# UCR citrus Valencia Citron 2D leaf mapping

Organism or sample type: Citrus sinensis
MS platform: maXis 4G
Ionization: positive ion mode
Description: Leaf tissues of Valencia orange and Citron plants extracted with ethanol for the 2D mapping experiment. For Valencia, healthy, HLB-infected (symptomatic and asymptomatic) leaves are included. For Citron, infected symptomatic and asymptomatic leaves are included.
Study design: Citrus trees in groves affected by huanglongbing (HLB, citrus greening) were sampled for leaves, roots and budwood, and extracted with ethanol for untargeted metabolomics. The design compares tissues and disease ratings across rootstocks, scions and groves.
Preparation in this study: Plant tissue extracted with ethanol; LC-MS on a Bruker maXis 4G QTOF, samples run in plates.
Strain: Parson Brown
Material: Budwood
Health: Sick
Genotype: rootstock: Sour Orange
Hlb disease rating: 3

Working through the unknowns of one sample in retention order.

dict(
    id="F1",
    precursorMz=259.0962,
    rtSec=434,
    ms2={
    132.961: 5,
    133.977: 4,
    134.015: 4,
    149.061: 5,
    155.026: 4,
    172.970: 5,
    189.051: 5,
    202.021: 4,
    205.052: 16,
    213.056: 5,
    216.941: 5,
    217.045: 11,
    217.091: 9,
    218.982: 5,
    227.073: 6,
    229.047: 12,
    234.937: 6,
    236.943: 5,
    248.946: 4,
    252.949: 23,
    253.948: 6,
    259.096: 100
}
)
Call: Ion formula probably C15H15O4+.

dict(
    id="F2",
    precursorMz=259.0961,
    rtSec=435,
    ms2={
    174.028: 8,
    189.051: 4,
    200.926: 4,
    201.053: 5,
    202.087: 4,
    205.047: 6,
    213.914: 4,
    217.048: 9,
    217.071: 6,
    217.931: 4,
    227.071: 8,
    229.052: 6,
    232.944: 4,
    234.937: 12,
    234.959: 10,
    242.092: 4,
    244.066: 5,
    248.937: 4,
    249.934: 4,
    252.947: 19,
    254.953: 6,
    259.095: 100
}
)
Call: Ion formula probably C15H15O4+.

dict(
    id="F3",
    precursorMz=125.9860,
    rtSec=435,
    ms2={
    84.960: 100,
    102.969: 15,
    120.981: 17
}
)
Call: Probably not a sample metabolite as such: calcium adduct ion, CaC3H4NO2+. Estimated probability 0.65.

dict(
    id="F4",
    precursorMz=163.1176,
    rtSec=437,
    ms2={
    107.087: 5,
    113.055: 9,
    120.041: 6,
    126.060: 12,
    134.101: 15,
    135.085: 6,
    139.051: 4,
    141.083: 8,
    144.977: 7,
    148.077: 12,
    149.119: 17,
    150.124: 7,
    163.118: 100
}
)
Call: Losses from the precursor: C2H4 to 135.085. Formula: undetermined. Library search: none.

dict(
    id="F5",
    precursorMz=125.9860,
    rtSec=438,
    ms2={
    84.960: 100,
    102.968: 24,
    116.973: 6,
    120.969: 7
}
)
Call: Probably not a sample metabolite as such: calcium adduct ion, CaC3H4NO2+. A better scan would help confirm this. Estimated probability 0.87.

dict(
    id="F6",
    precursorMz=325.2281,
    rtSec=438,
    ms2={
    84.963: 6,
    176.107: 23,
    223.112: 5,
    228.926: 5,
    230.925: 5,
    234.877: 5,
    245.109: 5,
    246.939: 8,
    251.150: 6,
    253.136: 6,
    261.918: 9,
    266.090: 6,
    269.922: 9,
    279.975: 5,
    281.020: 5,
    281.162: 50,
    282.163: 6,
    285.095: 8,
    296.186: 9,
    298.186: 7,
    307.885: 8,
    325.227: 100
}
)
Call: Ion formula probably C21H29N2O+. Estimated probability 0.76.
Peak formulas, by exact mass: 176.107 C11H14NO+; 223.112 C16H15O+; 253.136 C16H17N2O+ loss of C5H12; 281.162 C18H21N2O+ loss of C3H8; 325.227 precursor

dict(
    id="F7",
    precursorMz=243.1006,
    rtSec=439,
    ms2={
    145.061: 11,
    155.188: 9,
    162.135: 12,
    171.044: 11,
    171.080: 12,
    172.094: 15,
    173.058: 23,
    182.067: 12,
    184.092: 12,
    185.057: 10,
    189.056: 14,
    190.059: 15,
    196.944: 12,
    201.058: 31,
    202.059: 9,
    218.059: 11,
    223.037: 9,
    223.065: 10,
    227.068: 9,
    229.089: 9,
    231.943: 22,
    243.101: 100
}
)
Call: Composition C15H15O3+; not identified further. A better scan would help confirm this.

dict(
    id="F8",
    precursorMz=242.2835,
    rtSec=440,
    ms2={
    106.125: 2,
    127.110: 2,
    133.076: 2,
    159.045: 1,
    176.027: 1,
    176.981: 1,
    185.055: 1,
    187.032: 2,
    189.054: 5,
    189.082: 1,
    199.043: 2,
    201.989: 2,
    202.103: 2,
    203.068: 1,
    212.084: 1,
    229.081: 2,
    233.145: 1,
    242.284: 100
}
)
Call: Ion formula probably C16H36N+. A better scan would help confirm this.

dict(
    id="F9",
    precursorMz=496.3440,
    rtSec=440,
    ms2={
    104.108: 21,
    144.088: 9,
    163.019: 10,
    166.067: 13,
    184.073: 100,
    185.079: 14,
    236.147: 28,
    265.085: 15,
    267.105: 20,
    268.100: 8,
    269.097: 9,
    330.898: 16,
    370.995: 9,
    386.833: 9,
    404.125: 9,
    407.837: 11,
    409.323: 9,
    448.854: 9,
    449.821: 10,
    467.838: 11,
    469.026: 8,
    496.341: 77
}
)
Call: Composition C24H51NO7P+; not identified further. A better scan would help confirm this.

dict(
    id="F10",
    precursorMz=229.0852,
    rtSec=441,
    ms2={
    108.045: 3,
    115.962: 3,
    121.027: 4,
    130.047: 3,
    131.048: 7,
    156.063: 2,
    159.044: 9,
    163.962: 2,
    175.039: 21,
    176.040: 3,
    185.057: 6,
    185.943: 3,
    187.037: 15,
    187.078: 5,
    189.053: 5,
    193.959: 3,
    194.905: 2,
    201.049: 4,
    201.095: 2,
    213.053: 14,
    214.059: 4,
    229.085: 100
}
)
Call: Composition C14H13O3+; not identified further. A better scan would help confirm this.

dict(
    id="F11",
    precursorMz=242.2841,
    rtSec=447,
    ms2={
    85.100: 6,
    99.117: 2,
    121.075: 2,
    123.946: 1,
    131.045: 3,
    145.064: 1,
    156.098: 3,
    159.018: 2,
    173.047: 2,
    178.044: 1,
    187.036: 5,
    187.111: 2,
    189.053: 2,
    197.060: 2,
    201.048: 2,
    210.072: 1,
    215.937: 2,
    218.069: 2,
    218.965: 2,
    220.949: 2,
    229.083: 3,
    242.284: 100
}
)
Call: Composition C16H36N+; not identified further.

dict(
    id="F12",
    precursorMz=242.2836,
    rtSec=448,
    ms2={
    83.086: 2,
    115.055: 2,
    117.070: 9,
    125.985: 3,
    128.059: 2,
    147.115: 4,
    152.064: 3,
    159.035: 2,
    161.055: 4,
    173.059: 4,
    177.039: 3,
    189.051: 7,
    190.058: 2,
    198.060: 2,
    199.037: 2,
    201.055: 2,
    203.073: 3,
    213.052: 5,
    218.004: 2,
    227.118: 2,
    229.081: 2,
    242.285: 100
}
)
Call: Composition C16H36N+; not identified further. A better scan would help confirm this.

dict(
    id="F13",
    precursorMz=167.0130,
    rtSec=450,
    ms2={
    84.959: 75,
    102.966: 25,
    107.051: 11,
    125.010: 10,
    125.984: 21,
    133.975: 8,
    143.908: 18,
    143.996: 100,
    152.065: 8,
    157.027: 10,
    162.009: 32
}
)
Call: Probably not a sample metabolite as such: calcium adduct ion, CaC5H7N2O2+. Estimated probability 0.86.

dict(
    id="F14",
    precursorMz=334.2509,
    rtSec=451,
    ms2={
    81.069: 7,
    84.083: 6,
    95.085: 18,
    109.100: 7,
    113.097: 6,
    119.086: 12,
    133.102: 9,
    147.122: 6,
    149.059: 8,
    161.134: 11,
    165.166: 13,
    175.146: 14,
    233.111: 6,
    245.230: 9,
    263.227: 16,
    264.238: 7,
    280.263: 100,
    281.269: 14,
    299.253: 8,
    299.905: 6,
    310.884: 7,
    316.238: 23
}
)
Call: Losses from the precursor: H2O to 316.238. Fragments with one fitting formula: 133.102 C10H13+, 119.086 C9H11+, 113.097 C7H13O+. Ranked ion formulas (unconfirmed): C18H37ClNO2+ (58% of fragment height). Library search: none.

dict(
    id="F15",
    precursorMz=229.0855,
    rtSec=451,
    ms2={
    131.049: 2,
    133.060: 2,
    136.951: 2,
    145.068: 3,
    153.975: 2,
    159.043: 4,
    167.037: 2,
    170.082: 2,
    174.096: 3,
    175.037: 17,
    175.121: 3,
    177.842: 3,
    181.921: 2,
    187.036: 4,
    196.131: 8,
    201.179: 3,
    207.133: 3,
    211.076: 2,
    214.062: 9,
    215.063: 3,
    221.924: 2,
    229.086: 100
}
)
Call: Ion formula probably C14H13O3+.

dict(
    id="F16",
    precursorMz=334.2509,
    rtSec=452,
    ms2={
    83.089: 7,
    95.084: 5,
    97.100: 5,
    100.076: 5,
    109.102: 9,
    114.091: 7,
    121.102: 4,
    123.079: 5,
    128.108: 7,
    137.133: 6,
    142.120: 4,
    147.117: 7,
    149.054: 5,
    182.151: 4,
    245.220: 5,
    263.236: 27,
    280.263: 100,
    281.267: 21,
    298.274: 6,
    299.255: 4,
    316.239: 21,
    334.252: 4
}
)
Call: Losses from the precursor: H2O to 316.239. Fragments with one fitting formula: 147.117 C11H15+, 137.133 C10H17+, 109.102 C8H13+. Formula: undetermined. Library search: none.

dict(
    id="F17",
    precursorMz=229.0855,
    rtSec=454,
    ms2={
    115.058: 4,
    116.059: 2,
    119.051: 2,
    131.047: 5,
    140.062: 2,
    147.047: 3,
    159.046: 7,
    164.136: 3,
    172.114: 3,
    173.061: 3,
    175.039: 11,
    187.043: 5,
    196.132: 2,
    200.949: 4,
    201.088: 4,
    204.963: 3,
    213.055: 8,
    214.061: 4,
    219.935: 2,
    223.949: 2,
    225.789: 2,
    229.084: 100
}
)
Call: Composition C14H13O3+; not identified further.

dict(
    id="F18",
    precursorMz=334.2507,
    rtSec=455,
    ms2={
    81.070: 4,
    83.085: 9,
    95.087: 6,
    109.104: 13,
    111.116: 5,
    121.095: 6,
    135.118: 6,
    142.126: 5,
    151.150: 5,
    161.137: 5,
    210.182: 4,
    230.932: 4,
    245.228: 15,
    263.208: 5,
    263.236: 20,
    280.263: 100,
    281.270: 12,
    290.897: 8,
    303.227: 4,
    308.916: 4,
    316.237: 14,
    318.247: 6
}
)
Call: Fragments with one fitting formula: 111.116 C8H15+, 83.085 C6H11+. Formula: undetermined. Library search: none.

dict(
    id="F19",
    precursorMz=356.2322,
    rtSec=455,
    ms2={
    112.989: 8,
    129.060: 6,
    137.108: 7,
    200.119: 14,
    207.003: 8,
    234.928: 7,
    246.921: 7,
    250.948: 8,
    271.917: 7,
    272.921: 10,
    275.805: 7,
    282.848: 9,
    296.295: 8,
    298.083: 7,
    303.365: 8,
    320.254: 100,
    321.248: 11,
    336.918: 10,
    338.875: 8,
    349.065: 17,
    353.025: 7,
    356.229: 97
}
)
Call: Losses from the precursor: HCl to 320.254. Fragments with one fitting formula: 137.108 C8H13N2+. Formula: undetermined. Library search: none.

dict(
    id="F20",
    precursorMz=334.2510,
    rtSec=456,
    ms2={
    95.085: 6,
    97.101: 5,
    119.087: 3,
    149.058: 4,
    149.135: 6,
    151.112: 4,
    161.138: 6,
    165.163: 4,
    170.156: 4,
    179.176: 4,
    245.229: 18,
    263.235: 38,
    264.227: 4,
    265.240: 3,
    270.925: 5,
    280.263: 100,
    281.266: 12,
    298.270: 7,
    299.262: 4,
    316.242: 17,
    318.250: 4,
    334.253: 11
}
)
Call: Losses from the precursor: H2O to 316.242. Fragments with one fitting formula: 97.101 C7H13+, 95.085 C7H11+. Formula: undetermined. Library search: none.

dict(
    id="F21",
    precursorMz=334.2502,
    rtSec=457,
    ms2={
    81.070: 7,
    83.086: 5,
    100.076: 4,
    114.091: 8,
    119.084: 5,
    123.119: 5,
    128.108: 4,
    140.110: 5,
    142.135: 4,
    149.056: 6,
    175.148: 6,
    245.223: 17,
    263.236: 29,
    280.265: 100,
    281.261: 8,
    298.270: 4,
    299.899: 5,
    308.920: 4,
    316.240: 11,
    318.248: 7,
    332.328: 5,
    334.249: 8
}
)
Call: Losses from the precursor: H2O to 316.240. Fragments with one fitting formula: 81.070 C6H9+. Formula: undetermined. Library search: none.

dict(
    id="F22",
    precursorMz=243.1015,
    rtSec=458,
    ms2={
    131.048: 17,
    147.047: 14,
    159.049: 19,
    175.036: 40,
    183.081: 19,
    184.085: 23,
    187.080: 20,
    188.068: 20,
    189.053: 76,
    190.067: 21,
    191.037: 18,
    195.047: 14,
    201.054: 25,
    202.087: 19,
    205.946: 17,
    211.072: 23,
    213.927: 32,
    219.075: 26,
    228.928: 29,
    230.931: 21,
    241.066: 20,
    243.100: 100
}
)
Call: Ion formula probably C15H15O3+.
